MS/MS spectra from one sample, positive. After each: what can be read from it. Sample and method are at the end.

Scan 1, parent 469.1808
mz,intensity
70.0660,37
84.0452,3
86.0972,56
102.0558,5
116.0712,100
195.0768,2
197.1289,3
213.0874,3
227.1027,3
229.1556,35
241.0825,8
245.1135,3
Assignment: Small ions: 116.0712 C5H10NO2+, 86.0972 C5H12N+, 70.0660 C4H8N+. Often a marker: 86.0972 (leucine or isoleucine immonium), 70.0660 (proline immonium); isomers are possible. Ranked ion formulas (unconfirmed): C21H29N2O10+ (score 0.28, explains 96%). Retention time: 7.8 min.

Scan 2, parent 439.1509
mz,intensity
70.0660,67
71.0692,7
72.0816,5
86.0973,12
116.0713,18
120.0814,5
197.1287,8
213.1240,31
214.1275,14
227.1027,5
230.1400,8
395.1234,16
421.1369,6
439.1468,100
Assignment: Small ions: 120.0814 C8H10N+, 116.0713 C5H10NO2+, 86.0973 C5H12N+, 72.0816 C4H10N+, 70.0660 C4H8N+. Often a marker: 86.0973 (leucine or isoleucine immonium), 70.0660 (proline immonium); isomers are possible. Retention time: 7.8 min.

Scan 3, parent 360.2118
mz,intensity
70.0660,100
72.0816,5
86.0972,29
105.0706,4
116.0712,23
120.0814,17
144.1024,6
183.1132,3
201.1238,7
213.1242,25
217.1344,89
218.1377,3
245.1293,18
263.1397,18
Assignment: Likely formula C16H29N3O6 ([M+H]+, ion C16H30N3O6+). (p = 0.85). Retention time: 7.8 min.
Peak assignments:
  70.0660 C4H8N+
  72.0816 C4H10N+
  86.0972 C5H12N+
  116.0712 C5H10NO2+
  120.0814 C8H10N+
  144.1024 C7H14NO2+
  201.1238 C9H17N2O3+
  213.1242 C10H17N2O3+
  217.1344 C13H17N2O+
  245.1293 C14H17N2O2+
  263.1397 C14H19N2O3+ loss of C2H11NO3

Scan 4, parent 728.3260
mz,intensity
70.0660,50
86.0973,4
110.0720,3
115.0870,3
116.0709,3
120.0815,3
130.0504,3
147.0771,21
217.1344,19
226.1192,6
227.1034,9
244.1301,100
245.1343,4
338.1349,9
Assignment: Best ion formula, uncertain: C34H46N7O11+. (p = 0.76). Retention time: 7.8 min.
Peak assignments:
  70.0660 C4H8N+
  86.0973 C5H12N+
  147.0771 C5H11N2O3+
  217.1344 C13H17N2O+
  226.1192 C10H16N3O3+
  227.1034 C10H15N2O4+
  244.1301 C10H18N3O4+

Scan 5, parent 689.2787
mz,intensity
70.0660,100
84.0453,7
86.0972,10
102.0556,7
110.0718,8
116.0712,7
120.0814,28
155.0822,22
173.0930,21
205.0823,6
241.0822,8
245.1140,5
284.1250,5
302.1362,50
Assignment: Small ions: 173.0930 C7H13N2O3+, 155.0822 C7H11N2O2+, 120.0814 C8H10N+, 116.0712 C5H10NO2+, 110.0718 C5H8N3+, 102.0556 C4H8NO2+, 86.0972 C5H12N+, 84.0453 C4H6NO+, 70.0660 C4H8N+. Often a marker: 120.0814 (phenylalanine immonium), 70.0660 (proline immonium); isomers are possible. Retention time: 7.8 min.

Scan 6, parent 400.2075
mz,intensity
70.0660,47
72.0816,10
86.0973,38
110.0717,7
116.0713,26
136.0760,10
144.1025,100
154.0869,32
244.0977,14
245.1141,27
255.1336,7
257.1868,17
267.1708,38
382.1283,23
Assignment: Small ions: 154.0869 C8H12NO2+, 144.1025 C7H14NO2+, 136.0760 C8H10NO+, 116.0713 C5H10NO2+, 110.0717 C5H8N3+, 86.0973 C5H12N+, 72.0816 C4H10N+, 70.0660 C4H8N+. Often a marker: 86.0973 (leucine or isoleucine immonium), 70.0660 (proline immonium); isomers are possible. Ranked ion formulas (unconfirmed): C18H30N3O7+ (score 0.38, explains 81%). Retention time: 7.8 min.

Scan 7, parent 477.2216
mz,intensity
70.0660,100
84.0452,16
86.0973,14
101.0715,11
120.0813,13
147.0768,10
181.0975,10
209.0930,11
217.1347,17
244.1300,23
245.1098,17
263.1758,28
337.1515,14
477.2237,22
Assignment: Best ion formula, uncertain: C22H34N2NaO8+. Another ion of the same compound would help confirm this. (p = 0.77). Retention time: 7.8 min.
Peak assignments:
  70.0660 C4H8N+
  84.0452 C4H6NO+
  86.0973 C5H12N+
  101.0715 C4H9N2O+
  120.0813 C8H10N+
  147.0768 C5H11N2O3+
  181.0975 C9H13N2O2+
  209.0930 C10H13N2O3+
  217.1347 C13H17N2O+
  263.1758 C15H23N2O2+
  337.1515 C15H24NNaO6+•
  477.2237 precursor

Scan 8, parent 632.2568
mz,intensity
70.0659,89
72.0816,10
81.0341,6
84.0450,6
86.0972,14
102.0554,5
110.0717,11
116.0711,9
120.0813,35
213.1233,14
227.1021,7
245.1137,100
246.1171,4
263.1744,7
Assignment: Small ions: 120.0813 C8H10N+, 116.0711 C5H10NO2+, 110.0717 C5H8N3+, 86.0972 C5H12N+, 84.0450 C4H6NO+, 81.0341 C5H5O+, 72.0816 C4H10N+, 70.0659 C4H8N+. Often a marker: 120.0813 (phenylalanine immonium), 70.0659 (proline immonium); isomers are possible. Retention time: 7.8 min.

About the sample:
Source given for the study: cereal vinegar sediment (food)
Mass spectrometer: Q Exactive HF-X
Method: positive mode, HSS T3, Q Exactive HF-X
Material: cereal vinegar sediment
Extract: 80% methanol
Title: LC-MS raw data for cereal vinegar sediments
